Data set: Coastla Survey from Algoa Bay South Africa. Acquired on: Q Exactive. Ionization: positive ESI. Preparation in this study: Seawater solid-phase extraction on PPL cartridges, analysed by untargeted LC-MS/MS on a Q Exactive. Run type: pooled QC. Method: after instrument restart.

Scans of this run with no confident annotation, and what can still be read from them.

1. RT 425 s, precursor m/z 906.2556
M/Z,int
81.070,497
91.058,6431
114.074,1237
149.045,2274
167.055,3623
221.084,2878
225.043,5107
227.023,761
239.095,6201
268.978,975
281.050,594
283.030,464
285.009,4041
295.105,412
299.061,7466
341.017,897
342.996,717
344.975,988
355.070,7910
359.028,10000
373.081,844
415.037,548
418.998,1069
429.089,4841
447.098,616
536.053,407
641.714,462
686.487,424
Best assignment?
Likely siloxane background ion.

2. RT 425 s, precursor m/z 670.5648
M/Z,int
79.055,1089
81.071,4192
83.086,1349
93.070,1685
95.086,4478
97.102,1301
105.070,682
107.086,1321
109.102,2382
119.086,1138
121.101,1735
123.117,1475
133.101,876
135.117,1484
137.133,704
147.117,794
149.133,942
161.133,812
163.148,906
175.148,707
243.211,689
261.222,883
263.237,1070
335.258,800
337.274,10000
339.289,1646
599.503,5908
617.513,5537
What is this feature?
Likely formula C39H72O7 ([M+NH4]+, ion C39H76NO7+).
Assigned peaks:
  79.055 C6H7+
  81.071 C6H9+
  83.086 C6H11+
  93.070 C7H9+
  95.086 C7H11+
  97.102 C7H13+
  105.070 C8H9+
  107.086 C8H11+
  109.102 C8H13+
  119.086 C9H11+
  121.101 C9H13+
  123.117 C9H15+
  133.101 C10H13+
  135.117 C10H15+
  137.133 C10H17+
  147.117 C11H15+
  149.133 C11H17+
  161.133 C12H17+
  163.148 C12H19+
  175.148 C13H19+
  243.211 C18H27+
  261.222 C18H29O+
  263.237 C18H31O+
  335.258 C21H35O3+
  337.274 C21H37O3+
  339.289 C21H39O3+
  599.503 C39H67O4+ (H9NO3 lost)
  617.513 C39H69O5+ (2 H2O + NH3 lost)

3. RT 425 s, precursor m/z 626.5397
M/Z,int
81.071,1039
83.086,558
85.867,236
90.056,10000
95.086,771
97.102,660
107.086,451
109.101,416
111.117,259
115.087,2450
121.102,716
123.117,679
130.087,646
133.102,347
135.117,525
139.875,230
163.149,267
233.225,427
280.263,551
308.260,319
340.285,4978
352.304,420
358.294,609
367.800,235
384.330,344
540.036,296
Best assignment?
Likely formula C37H71NO6 ([M+H]+, ion C37H72NO6+). A better scan would help confirm this.
Assigned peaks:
  81.071 C6H9+
  83.086 C6H11+
  90.056 C3H8NO2+
  95.086 C7H11+
  97.102 C7H13+
  107.086 C8H11+
  109.101 C8H13+
  121.102 C9H13+
  123.117 C9H15+
  130.087 C6H12NO2+
  135.117 C10H15+
  233.225 C17H29+
  280.263 C18H34NO+
  340.285 C20H38NO3+
  358.294 C20H40NO4+
Structure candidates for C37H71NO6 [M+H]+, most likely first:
  16% COC(=O)CNC(=O)CC(CCCCCCCCCCCC(C)C)OC(=O)CC(O)CCCCCCCCCCCC(C)C (in silico)
  84% other

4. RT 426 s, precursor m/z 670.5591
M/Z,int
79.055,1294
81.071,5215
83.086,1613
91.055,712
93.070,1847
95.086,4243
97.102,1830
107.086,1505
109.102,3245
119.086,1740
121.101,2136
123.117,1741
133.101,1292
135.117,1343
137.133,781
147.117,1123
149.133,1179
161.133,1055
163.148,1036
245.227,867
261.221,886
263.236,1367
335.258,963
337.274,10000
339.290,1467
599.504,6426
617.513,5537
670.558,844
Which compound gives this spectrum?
Likely formula C39H72O7 ([M+NH4]+, ion C39H76NO7+).
Assigned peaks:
  79.055 C6H7+
  81.071 C6H9+
  83.086 C6H11+
  91.055 C7H7+
  93.070 C7H9+
  95.086 C7H11+
  97.102 C7H13+
  107.086 C8H11+
  109.102 C8H13+
  119.086 C9H11+
  121.101 C9H13+
  123.117 C9H15+
  133.101 C10H13+
  135.117 C10H15+
  137.133 C10H17+
  147.117 C11H15+
  149.133 C11H17+
  161.133 C12H17+
  163.148 C12H19+
  245.227 C18H29+
  261.221 C18H29O+
  263.236 C18H31O+
  335.258 C21H35O3+
  337.274 C21H37O3+
  339.290 C21H39O3+
  599.504 C39H67O4+ (H9NO3 lost)
  617.513 C39H69O5+ (2 H2O + NH3 lost)
  670.558 precursor

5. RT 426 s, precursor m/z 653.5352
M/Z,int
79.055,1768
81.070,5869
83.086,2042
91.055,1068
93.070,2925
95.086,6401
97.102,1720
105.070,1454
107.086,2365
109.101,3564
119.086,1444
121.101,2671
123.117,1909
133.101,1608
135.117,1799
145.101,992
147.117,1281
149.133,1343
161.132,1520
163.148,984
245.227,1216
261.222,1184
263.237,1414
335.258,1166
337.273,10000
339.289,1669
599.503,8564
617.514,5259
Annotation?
Tentative composition C39H73O7+.
Assigned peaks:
  79.055 C6H7+
  81.070 C6H9+
  83.086 C6H11+
  91.055 C7H7+
  93.070 C7H9+
  95.086 C7H11+
  97.102 C7H13+
  105.070 C8H9+
  107.086 C8H11+
  109.101 C8H13+
  119.086 C9H11+
  121.101 C9H13+
  123.117 C9H15+
  133.101 C10H13+
  135.117 C10H15+
  145.101 C11H13+
  147.117 C11H15+
  149.133 C11H17+
  161.132 C12H17+
  163.148 C12H19+
  245.227 C18H29+
  261.222 C18H29O+
  263.237 C18H31O+
  335.258 C21H35O3+
  337.273 C21H37O3+
  339.289 C21H39O3+
  599.503 C39H67O4+ (3 H2O lost)
  617.514 C39H69O5+ (2 H2O lost)

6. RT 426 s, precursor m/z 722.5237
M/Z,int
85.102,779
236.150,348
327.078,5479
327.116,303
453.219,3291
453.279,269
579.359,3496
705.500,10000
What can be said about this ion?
Tentative composition C45H73NO4P+.
Assigned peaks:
  85.102 C6H13+
  327.078 C18H16O4P+
  453.219 C27H34O4P+
  579.359 C36H52O4P+ (C9H21N lost)
  705.500 C45H70O4P+ (NH3 lost)
Structure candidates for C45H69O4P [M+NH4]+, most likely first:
  20% tris(4-nonylphenyl) phosphate, CCCCCCCCCc1ccc(OP(=O)(Oc2ccc(CCCCCCCCC)cc2)Oc2ccc(CCCCCCCCC)cc2)cc1
  5% tris(2-nonylphenyl) phosphate, CCCCCCCCCc1ccccc1OP(=O)(Oc1ccccc1CCCCCCCCC)Oc1ccccc1CCCCCCCCC
  3% (3-nonylphenyl) bis(4-nonylphenyl) phosphate, CCCCCCCCCc1ccc(OP(=O)(Oc2ccc(CCCCCCCCC)cc2)Oc2cccc(CCCCCCCCC)c2)cc1
  3% CC(C)CCCCCCc1ccc(OP(=O)(Oc2ccc(CCCCCCC(C)C)cc2)Oc2ccc(CCCCCCC(C)C)cc2)cc1 (in silico)
  69% other

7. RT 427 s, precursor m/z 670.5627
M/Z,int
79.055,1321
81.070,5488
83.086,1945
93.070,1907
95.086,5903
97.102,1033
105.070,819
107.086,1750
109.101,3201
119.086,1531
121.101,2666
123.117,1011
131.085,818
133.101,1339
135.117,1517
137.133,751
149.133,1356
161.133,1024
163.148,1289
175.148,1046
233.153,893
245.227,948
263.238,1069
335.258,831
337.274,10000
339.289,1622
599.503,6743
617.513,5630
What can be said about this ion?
Likely formula C39H72O7 ([M+NH4]+, ion C39H76NO7+).
Assigned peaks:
  79.055 C6H7+
  81.070 C6H9+
  83.086 C6H11+
  93.070 C7H9+
  95.086 C7H11+
  97.102 C7H13+
  105.070 C8H9+
  107.086 C8H11+
  109.101 C8H13+
  119.086 C9H11+
  121.101 C9H13+
  123.117 C9H15+
  131.085 C10H11+
  133.101 C10H13+
  135.117 C10H15+
  137.133 C10H17+
  149.133 C11H17+
  161.133 C12H17+
  163.148 C12H19+
  175.148 C13H19+
  233.153 C15H21O2+
  245.227 C18H29+
  263.238 C18H31O+
  335.258 C21H35O3+
  337.274 C21H37O3+
  339.289 C21H39O3+
  599.503 C39H67O4+ (H9NO3 lost)
  617.513 C39H69O5+ (2 H2O + NH3 lost)

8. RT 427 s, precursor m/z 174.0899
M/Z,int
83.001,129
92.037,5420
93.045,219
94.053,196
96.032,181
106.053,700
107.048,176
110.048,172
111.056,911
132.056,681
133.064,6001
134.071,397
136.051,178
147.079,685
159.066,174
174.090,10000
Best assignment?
Neutral losses: HCN to 147.079. No confident formula. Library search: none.

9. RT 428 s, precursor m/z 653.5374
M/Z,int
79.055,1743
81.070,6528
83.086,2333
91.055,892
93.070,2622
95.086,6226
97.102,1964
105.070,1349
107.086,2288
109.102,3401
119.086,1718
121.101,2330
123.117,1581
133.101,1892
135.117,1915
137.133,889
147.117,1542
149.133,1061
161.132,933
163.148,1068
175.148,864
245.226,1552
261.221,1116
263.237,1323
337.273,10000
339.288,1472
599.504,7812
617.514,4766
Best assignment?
Tentative composition C39H73O7+.
Assigned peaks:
  79.055 C6H7+
  81.070 C6H9+
  83.086 C6H11+
  91.055 C7H7+
  93.070 C7H9+
  95.086 C7H11+
  97.102 C7H13+
  105.070 C8H9+
  107.086 C8H11+
  109.102 C8H13+
  119.086 C9H11+
  121.101 C9H13+
  123.117 C9H15+
  133.101 C10H13+
  135.117 C10H15+
  137.133 C10H17+
  147.117 C11H15+
  149.133 C11H17+
  161.132 C12H17+
  163.148 C12H19+
  175.148 C13H19+
  245.226 C18H29+
  261.221 C18H29O+
  263.237 C18H31O+
  337.273 C21H37O3+
  339.288 C21H39O3+
  599.504 C39H67O4+ (3 H2O lost)
  617.514 C39H69O5+ (2 H2O lost)

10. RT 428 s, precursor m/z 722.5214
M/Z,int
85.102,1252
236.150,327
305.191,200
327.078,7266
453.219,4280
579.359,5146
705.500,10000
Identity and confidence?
Tentative composition C45H73NO4P+.
Assigned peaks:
  85.102 C6H13+
  327.078 C18H16O4P+
  453.219 C27H34O4P+
  579.359 C36H52O4P+ (C9H21N lost)
  705.500 C45H70O4P+ (NH3 lost)
Structure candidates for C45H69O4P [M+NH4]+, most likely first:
  20% tris(4-nonylphenyl) phosphate, CCCCCCCCCc1ccc(OP(=O)(Oc2ccc(CCCCCCCCC)cc2)Oc2ccc(CCCCCCCCC)cc2)cc1
  5% tris(2-nonylphenyl) phosphate, CCCCCCCCCc1ccccc1OP(=O)(Oc1ccccc1CCCCCCCCC)Oc1ccccc1CCCCCCCCC
  3% (3-nonylphenyl) bis(4-nonylphenyl) phosphate, CCCCCCCCCc1ccc(OP(=O)(Oc2ccc(CCCCCCCCC)cc2)Oc2cccc(CCCCCCCCC)c2)cc1
  3% CC(C)CCCCCCc1ccc(OP(=O)(Oc2ccc(CCCCCCC(C)C)cc2)Oc2ccc(CCCCCCC(C)C)cc2)cc1 (in silico)
  69% other

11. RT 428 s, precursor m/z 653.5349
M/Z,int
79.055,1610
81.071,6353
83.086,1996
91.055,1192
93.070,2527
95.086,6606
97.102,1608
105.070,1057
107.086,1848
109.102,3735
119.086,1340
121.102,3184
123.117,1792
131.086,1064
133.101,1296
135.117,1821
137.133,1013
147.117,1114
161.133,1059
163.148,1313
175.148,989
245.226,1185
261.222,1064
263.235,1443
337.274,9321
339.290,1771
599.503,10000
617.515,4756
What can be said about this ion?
Tentative composition C39H73O7+.
Assigned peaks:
  79.055 C6H7+
  81.071 C6H9+
  83.086 C6H11+
  91.055 C7H7+
  93.070 C7H9+
  95.086 C7H11+
  97.102 C7H13+
  105.070 C8H9+
  107.086 C8H11+
  109.102 C8H13+
  119.086 C9H11+
  121.102 C9H13+
  123.117 C9H15+
  131.086 C10H11+
  133.101 C10H13+
  135.117 C10H15+
  137.133 C10H17+
  147.117 C11H15+
  161.133 C12H17+
  163.148 C12H19+
  175.148 C13H19+
  245.226 C18H29+
  261.222 C18H29O+
  263.235 C18H31O+
  337.274 C21H37O3+
  339.290 C21H39O3+
  599.503 C39H67O4+ (3 H2O lost)
  617.515 C39H69O5+ (2 H2O lost)

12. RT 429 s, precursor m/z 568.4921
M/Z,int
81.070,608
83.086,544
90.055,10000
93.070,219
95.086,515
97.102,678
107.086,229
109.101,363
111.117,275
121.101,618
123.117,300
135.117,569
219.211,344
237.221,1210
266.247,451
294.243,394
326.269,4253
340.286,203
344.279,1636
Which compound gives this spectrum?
Likely formula C34H65NO5 ([M+H]+, ion C34H66NO5+). Class: Carboxylic acids and derivatives.
Assigned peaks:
  81.070 C6H9+
  83.086 C6H11+
  90.055 C3H8NO2+
  95.086 C7H11+
  97.102 C7H13+
  121.101 C9H13+
  135.117 C10H15+
  237.221 C16H29O+
  266.247 C17H32NO+
  326.269 C19H36NO3+
  344.279 C19H38NO4+
Structure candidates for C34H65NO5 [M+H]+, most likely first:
  8% COC(=O)CNC(=O)CC(CCCCCCCCCCC(C)C)OC(=O)CCCCCCCCCCCC(C)C (in silico)
  7% CCCCCCCCCCCCCC(CC(=O)NCC(=O)OC)OC(=O)CCCCCCCCCCCC(C)C (in silico)
  85% other

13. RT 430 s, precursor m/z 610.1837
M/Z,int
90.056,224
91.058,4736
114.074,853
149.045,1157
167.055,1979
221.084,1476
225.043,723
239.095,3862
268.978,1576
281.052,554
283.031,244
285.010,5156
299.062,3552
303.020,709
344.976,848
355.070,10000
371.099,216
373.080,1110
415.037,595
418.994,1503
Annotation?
Likely siloxane background ion.

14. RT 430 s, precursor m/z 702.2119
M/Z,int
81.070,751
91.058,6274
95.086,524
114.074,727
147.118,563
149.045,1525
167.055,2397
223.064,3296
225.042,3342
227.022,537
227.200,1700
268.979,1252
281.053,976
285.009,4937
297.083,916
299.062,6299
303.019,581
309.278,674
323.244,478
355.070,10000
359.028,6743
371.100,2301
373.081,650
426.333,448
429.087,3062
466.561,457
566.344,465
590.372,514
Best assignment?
Likely siloxane background ion.

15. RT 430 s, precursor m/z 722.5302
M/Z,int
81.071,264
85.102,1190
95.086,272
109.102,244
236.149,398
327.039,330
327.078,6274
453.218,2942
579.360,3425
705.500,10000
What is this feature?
Tentative composition C45H73NO4P+.
Assigned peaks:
  85.102 C6H13+
  453.218 C27H34O4P+
  579.360 C36H52O4P+ (C9H21N lost)
  705.500 C45H70O4P+ (NH3 lost)
Structure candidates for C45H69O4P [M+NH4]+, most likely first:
  20% tris(4-nonylphenyl) phosphate, CCCCCCCCCc1ccc(OP(=O)(Oc2ccc(CCCCCCCCC)cc2)Oc2ccc(CCCCCCCCC)cc2)cc1
  5% tris(2-nonylphenyl) phosphate, CCCCCCCCCc1ccccc1OP(=O)(Oc1ccccc1CCCCCCCCC)Oc1ccccc1CCCCCCCCC
  3% (3-nonylphenyl) bis(4-nonylphenyl) phosphate, CCCCCCCCCc1ccc(OP(=O)(Oc2ccc(CCCCCCCCC)cc2)Oc2cccc(CCCCCCCCC)c2)cc1
  3% CC(C)CCCCCCc1ccc(OP(=O)(Oc2ccc(CCCCCCC(C)C)cc2)Oc2ccc(CCCCCCC(C)C)cc2)cc1 (in silico)
  69% other

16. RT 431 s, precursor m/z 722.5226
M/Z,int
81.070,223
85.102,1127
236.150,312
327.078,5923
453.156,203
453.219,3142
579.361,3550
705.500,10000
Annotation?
Tentative composition C45H73NO4P+.
Assigned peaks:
  85.102 C6H13+
  453.219 C27H34O4P+
  579.361 C36H52O4P+ (C9H21N lost)
  705.500 C45H70O4P+ (NH3 lost)
Structure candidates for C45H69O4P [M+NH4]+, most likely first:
  20% tris(4-nonylphenyl) phosphate, CCCCCCCCCc1ccc(OP(=O)(Oc2ccc(CCCCCCCCC)cc2)Oc2ccc(CCCCCCCCC)cc2)cc1
  5% tris(2-nonylphenyl) phosphate, CCCCCCCCCc1ccccc1OP(=O)(Oc1ccccc1CCCCCCCCC)Oc1ccccc1CCCCCCCCC
  3% (3-nonylphenyl) bis(4-nonylphenyl) phosphate, CCCCCCCCCc1ccc(OP(=O)(Oc2ccc(CCCCCCCCC)cc2)Oc2cccc(CCCCCCCCC)c2)cc1
  3% CC(C)CCCCCCc1ccc(OP(=O)(Oc2ccc(CCCCCCC(C)C)cc2)Oc2ccc(CCCCCCC(C)C)cc2)cc1 (in silico)
  69% other

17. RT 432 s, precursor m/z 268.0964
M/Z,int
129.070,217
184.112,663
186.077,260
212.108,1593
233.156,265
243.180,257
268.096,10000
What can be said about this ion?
Tentative composition C16H14NO3+. Class: Coumarins and derivatives.
Assigned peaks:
  129.070 C10H9+ (C6H5NO3 lost)
  184.112 C13H14N+ (C3O3 lost)
  212.108 C14H14NO+ (C2O2 lost)
  268.096 precursor
Structure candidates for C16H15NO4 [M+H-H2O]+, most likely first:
  30% Coumarin 343, O=C(O)c1cc2cc3c4c(c2oc1=O)CCCN4CCC3
  70% other

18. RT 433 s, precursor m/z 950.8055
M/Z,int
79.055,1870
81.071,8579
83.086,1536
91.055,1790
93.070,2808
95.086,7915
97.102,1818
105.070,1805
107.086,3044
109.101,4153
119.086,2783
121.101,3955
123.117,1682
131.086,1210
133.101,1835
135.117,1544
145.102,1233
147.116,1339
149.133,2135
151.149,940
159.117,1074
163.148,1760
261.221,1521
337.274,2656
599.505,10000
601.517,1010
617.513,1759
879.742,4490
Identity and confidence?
Tentative composition C57H108NO9+.
Assigned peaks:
  79.055 C6H7+
  81.071 C6H9+
  83.086 C6H11+
  91.055 C7H7+
  93.070 C7H9+
  95.086 C7H11+
  97.102 C7H13+
  105.070 C8H9+
  107.086 C8H11+
  109.101 C8H13+
  119.086 C9H11+
  121.101 C9H13+
  123.117 C9H15+
  131.086 C10H11+
  133.101 C10H13+
  135.117 C10H15+
  145.102 C11H13+
  147.116 C11H15+
  149.133 C11H17+
  151.149 C11H19+
  159.117 C12H15+
  163.148 C12H19+
  261.221 C18H29O+
  337.274 C21H37O3+
  601.517 C39H69O4+
  617.513 C39H69O5+
  879.742 C57H99O6+ (H9NO3 lost)

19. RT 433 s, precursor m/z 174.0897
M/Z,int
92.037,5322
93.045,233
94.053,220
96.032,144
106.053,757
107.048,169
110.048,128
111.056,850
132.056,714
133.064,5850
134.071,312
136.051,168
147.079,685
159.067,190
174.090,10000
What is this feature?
Neutral losses: HCN to 147.079. No confident formula. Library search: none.
